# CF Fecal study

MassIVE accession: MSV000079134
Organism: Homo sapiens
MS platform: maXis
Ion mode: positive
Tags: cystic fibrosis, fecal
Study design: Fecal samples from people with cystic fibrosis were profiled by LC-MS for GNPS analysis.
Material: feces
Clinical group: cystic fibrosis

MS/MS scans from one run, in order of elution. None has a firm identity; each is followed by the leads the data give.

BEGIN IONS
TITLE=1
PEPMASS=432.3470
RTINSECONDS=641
103.055 3
120.081 66 C8H10N+
121.086 9
131.048 3
137.096 7 C9H13O+
149.057 3
149.093 3
163.075 2
165.091 57 C10H13O2+
166.087 100
167.091 9
179.107 4 C11H15O2+
205.123 3
206.123 4
267.268 3
386.341 4
429.369 3
430.369 2
430.413 2
432.346 16 C27H46NO3+ precursor
END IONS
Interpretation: N-Stearoyl phenylalanine, CCCCCCCCCCCCCCCCCC(=O)NC(Cc1ccccc1)C(=O)O or a close isomer (C27H45NO3, [M+H]+). Likely class: Carboxylic acids and derivatives.
Candidates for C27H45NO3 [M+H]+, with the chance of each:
N-Stearoyl phenylalanine, CCCCCCCCCCCCCCCCCC(=O)NC(Cc1ccccc1)C(=O)O: 96%
other: 4%

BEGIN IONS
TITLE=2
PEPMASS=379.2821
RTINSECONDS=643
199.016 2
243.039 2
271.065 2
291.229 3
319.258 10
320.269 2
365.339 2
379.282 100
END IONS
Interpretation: Ion formula C21H40NaO4+; adduct and structure open. Another ion of the same compound would help confirm this.

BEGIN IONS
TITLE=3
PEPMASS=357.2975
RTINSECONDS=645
97.100 7
107.086 15 C8H11+
109.101 14 C8H13+
121.101 20 C9H13+
123.113 6
125.098 6
135.116 23 C10H15+
139.114 7
149.134 7
153.127 8 C10H17O+
163.150 14
177.167 7
181.156 9
195.138 6 C12H19O2+
199.166 8
213.183 9
219.210 14
220.215 6
237.221 35 C16H29O+
238.224 9
247.242 48 C18H31+
248.245 11
265.252 76 C18H33O+
266.255 12
269.248 32 C17H33O2+
297.279 100 C19H37O2+
298.281 14
355.287 7
END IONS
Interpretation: Likely formula C21H40O4 ([M+H]+, ion C21H41O4+).
Candidates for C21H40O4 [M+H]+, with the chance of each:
methyl 10-acetyloxyoctadecanoate, CCCCCCCCC(CCCCCCCCC(=O)OC)OC(C)=O: 7%
methyl 9-acetyloxyoctadecanoate, CCCCCCCCCC(CCCCCCCC(=O)OC)OC(C)=O: 6%
methyl 3-acetyloxyoctadecanoate, CCCCCCCCCCCCCCCC(CC(=O)OC)OC(C)=O: 5%
other: 82%

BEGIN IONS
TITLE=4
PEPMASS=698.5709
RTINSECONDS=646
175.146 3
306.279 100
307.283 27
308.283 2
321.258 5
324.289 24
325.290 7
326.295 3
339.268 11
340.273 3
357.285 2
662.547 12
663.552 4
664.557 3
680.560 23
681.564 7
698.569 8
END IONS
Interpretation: Mass differences fit H2O to 680.560, 2 H2O to 662.547.

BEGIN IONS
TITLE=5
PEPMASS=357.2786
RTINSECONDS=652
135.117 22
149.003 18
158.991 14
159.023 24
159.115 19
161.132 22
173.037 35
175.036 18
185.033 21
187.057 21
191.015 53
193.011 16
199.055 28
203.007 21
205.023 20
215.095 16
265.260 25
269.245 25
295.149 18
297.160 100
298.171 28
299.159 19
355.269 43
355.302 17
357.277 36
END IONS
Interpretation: Ion formula C24H37O2+; adduct and structure open. Possibly formed in the source.

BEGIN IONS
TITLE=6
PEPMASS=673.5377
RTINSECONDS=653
109.100 5 C8H13+
135.118 6 C10H15+
147.117 6 C11H15+
148.123 5
149.132 6 C11H17+
161.133 12 C12H17+
163.149 5
175.148 5 C13H19+
185.153 4 C11H21O2+
189.164 5 C14H21+
193.121 5 C12H17O2+
195.138 7 C12H19O2+
215.178 12 C16H23+
245.223 6
247.166 8
248.171 4
261.183 6 C17H25O2+
263.237 8 C18H31O+
281.247 13 C18H33O2+
282.251 5
299.257 15 C18H35O3+
300.260 5
321.256 5 C24H33+
345.177 5
355.260 4
357.278 100 C24H37O2+
358.282 28
359.281 6
END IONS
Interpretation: Likely CCCCCCCCC=CCCCCCCCC(=O)OC1CCC2(C)C(C1)CC(O)C1C2CC(O)C2(C)C(C(C)CCC(=O)O)CCC12 or a close isomer (C42H72O6, [M+H]+). Likely class: Steroids and steroid derivatives.

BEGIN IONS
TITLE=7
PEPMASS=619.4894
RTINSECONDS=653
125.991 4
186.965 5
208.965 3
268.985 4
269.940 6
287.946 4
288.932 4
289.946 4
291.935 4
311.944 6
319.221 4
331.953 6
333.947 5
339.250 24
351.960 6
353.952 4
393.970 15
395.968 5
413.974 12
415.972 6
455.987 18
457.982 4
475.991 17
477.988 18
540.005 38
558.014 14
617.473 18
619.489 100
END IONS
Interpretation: Tentative composition C36H68NaO6+. Another ion of the same compound would help confirm this.

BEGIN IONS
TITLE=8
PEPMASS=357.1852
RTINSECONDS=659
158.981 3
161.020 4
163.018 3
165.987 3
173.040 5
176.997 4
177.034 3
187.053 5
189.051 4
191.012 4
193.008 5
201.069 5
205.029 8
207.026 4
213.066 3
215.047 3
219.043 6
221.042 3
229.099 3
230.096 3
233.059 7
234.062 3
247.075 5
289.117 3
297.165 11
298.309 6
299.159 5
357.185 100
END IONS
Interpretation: Mass differences fit C2H4O2 to 297.165.

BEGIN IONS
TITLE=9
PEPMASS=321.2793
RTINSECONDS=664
95.085 25 C7H11+
107.086 8 C8H11+
109.101 22 C8H13+
121.101 11 C9H13+
123.118 11
131.085 13 C10H11+
135.117 10 C10H15+
137.132 9 C10H17+
145.101 10 C11H13+
149.132 6 C11H17+
151.147 10 C11H19+
159.116 16 C12H15+
163.110 8
165.165 11
173.133 16 C13H17+
175.147 6 C13H19+
177.127 8 C12H17O+
179.179 6 C13H23+
187.148 10
191.142 9 C13H19O+
205.159 9 C14H21O+
205.196 9
237.185 13 C15H25O2+
251.198 7
271.242 24 C20H31+
272.247 8
289.252 23 C20H33O+
321.278 100 C21H37O2+ precursor
END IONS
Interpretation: Likely formula C21H36O2 ([M+H]+, ion C21H37O2+). Likely class: Fatty Acyls.

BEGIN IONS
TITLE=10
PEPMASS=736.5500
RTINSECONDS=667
135.118 9
147.118 8
149.138 5
158.080 7 C7H12NO3+
161.096 5 C11H13O+
161.133 7
163.109 7
175.148 6 C13H19+
185.132 7 C14H17+
189.132 6
201.163 15 C15H21+
203.143 6 C14H19O+
207.138 5 C13H19O2+
211.149 6 C16H19+
212.124 5
215.180 9 C16H23+
229.155 5
229.192 8
305.244 6
306.275 5
321.256 12 C24H33+
339.265 17
397.298 5
413.294 6
414.301 100 C26H40NO3+
415.302 48
416.313 9
718.541 10 C46H72NO5+
END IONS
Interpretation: [M+H]+ of C46H73NO6; a weak lead is CCC=CCC=CCC=CCC=CCCCCCCC(=O)OC1CCC2(C)C(CCC3C2CC(O)C2(C)C(C(C)CCC(=O)NCC(=O)O)CCC32)C1 or something close to it. Likely class: Steroids and steroid derivatives.
Candidates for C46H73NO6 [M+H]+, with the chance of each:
CCC=CCC=CCC=CCC=CCCCCCCC(=O)OC1CCC2(C)C(CCC3C2CC(O)C2(C)C(C(C)CCC(=O)NCC(=O)O)CCC32)C1: 53%
CCC=CCC=CCC=CCC=CCCCCCCC(=O)OC1CCC2(C)C(C1)CC(O)C1C2CCC2(C)C(C(C)CCC(=O)NCC(=O)O)CCC12 (in silico): 4%
other: 43%

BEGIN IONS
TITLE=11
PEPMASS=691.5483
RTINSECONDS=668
119.087 3
133.100 6
145.102 5
147.119 4
159.115 3
161.135 7
199.154 7
209.134 4
211.149 3
213.167 4
215.181 3
223.149 5
227.143 6 C16H19O+
227.176 4
245.150 3
283.262 3
319.237 5
355.264 100 C24H35O2+
356.265 32
357.269 6
358.289 3
373.274 22 C24H37O3+
374.273 10
375.276 4
391.274 8
414.302 7
415.309 4
638.514 4
END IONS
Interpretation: Likely formula C42H74O7 ([M+H]+, ion C42H75O7+). A better scan would help confirm this.
Candidates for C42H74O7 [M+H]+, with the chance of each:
CCCCCCC(O)CCCCCCCCCCC(=O)OC1CCC2(C)C(C1)CC(O)C1C2CC(O)C2(C)C(C(C)CCC(=O)O)CCC12 (in silico): 11%
CC(CCC(=O)OCCCCCCCCCCCCCCCCCC(=O)O)C1CCC2C3C(O)CC4CC(O)CCC4(C)C3CC(O)C12C (in silico): 5%
other: 84%

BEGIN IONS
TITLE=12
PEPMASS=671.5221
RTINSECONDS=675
109.100 12 C8H13+
123.085 9
135.119 10
149.132 15 C11H17+
173.129 13
201.164 11 C15H21+
216.181 10
217.195 8 C16H25+
221.155 15
227.142 10 C16H19O+
243.212 10 C18H27+
277.218 11
279.232 76 C18H31O2+
280.235 21
282.284 12
297.241 16 C18H33O3+
310.259 9
337.252 14 C24H33O+
355.261 36
356.262 22
357.279 100 C24H37O2+
358.282 20
373.275 28 C24H37O3+
374.272 10
375.287 16 C24H39O3+
635.501 11 C42H67O4+
636.510 11 C42H68O4+•
656.557 13
END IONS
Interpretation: Likely formula C42H70O6 ([M+H]+, ion C42H71O6+). Likely class: Steroids and steroid derivatives. A better scan would help confirm this.

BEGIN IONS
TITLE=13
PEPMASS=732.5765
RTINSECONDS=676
158.082 7
161.132 6 C12H17+
185.137 7
201.162 6 C15H21+
203.141 6
212.128 7 C11H18NO3+
215.182 7
229.157 9
283.263 7 C18H35O2+
304.191 9 C18H26NO3+
306.203 6
321.257 15 C24H33+
332.218 7
339.268 27 C24H35O+
340.273 8
359.169 6
414.299 100 C26H40NO3+
415.303 42
416.306 10
419.315 19 C26H43O4+
420.309 9 C25H42NO4+
432.310 24 C26H42NO4+
433.313 6
696.552 9 C44H74NO5+
714.568 10 C44H76NO6+
715.575 7
730.485 7
732.573 14 C44H78NO7+ precursor
END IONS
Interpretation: Likely formula C44H77NO7 ([M+H]+, ion C44H78NO7+).
Candidates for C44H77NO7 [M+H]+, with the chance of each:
CCCCCCC(O)CCCCCCCCCCC(=O)OC1CCC2(C)C(CCC3C2CC(O)C2(C)C(C(C)CCC(=O)NCC(=O)O)CCC32)C1 (in silico): 17%
CCCCCCCCCCCCCCCC(O)CC(=O)OC1CCC2(C)C(CCC3C2CC(O)C2(C)C(C(C)CCC(=O)NCC(=O)O)CCC32)C1 (in silico): 4%
other: 79%

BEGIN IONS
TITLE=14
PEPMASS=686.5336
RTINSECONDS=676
107.085 7 C8H11+
135.117 6 C10H15+
147.119 4
149.132 6 C11H17+
157.100 4
159.116 11 C12H15+
161.134 6
163.147 6 C12H19+
175.147 8
187.151 4
191.141 4
200.120 8
201.163 11 C15H21+
212.128 4 C11H18NO3+
215.180 5 C16H23+
218.201 4
252.161 5
257.227 5 C19H29+
332.220 4
339.271 14
355.265 4
357.278 8 C24H37O2+
414.300 100 C26H40NO3+
415.304 29
416.304 9
432.309 6 C26H42NO4+
668.524 8 C42H70NO5+
669.529 4
END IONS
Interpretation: Likely formula C42H71NO6 ([M+H]+, ion C42H72NO6+). Likely class: Steroids and steroid derivatives.
Candidates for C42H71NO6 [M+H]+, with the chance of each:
CCCCCCC=CCCCCCCCC(=O)OC1CCC2(C)C(CCC3C2CC(O)C2(C)C(C(C)CCC(=O)NCC(=O)O)CCC32)C1: 30%
CCCCCCC=CCCCCCCCC(=O)OC1CCC2(C)C(C1)CC(O)C1C2CCC2(C)C(C(C)CCC(=O)NCC(=O)O)CCC12 (in silico): 4%
other: 66%

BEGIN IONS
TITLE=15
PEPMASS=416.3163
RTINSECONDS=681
135.121 29
161.132 26 C12H17+
245.224 84
246.232 43
263.237 100 C18H31O+
264.244 33
295.261 41 C19H35O2+
309.290 33
317.246 37 C21H33O2+
END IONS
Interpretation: Tentative composition C26H42NO3+.

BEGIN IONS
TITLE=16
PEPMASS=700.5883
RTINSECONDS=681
175.149 7 C13H19+
184.076 9 C12H10NO+
233.182 4
257.188 5
269.229 4
308.294 100 C20H38NO+
309.300 17
310.307 4
326.305 31 C20H40NO2+
327.310 8
339.268 12 C24H35O+
340.273 10
412.282 17
413.291 4
430.290 4
663.587 6
664.563 9 C44H74NO3+
665.570 4
666.579 6
682.570 34
683.577 16
684.585 6
698.429 5
700.588 8 C44H78NO5+ precursor
END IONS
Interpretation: Tentative composition C44H78NO5+.

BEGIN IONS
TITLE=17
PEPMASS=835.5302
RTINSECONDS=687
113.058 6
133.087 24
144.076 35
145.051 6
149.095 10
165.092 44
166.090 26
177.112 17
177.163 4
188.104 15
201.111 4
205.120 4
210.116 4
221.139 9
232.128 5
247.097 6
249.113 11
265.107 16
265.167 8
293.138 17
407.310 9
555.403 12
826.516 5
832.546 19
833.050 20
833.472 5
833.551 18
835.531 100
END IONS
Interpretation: Small ions: 165.092 C10H13O2+, 144.076 C5H10N3O2+, 133.087 C6H13O3+.

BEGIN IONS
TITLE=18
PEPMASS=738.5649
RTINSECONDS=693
149.130 5
158.082 6 C7H12NO3+
159.118 4
161.133 6 C12H17+
163.112 4
165.089 4
169.100 4
175.148 7 C13H19+
177.127 5 C12H17O+
187.149 3
201.163 6 C15H21+
211.147 4
215.179 12 C16H23+
225.161 3
231.172 4
238.143 4
257.191 4
321.255 8
322.260 3
339.268 10 C24H35O+
340.272 4
412.283 6 C26H38NO3+
414.299 100 C26H40NO3+
415.304 29
430.291 5
432.311 5 C26H42NO4+
720.556 4
721.547 4
END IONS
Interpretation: Likely formula C46H75NO6 ([M+H]+, ion C46H76NO6+).
Candidates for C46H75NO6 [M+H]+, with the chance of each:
CCC=CCC=CCC=CCCCCCCCCCC(=O)OC1CCC2(C)C(CCC3C2CC(O)C2(C)C(C(C)CCC(=O)NCC(=O)O)CCC32)C1: 50%
other: 50%

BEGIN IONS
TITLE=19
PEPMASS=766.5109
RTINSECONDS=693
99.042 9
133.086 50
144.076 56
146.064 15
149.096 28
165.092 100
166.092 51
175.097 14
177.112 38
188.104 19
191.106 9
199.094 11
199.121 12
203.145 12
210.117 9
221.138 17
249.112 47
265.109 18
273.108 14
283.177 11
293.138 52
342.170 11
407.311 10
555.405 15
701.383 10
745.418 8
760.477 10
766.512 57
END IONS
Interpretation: Small ions: 144.076 C5H10N3O2+, 133.086 C6H13O3+.
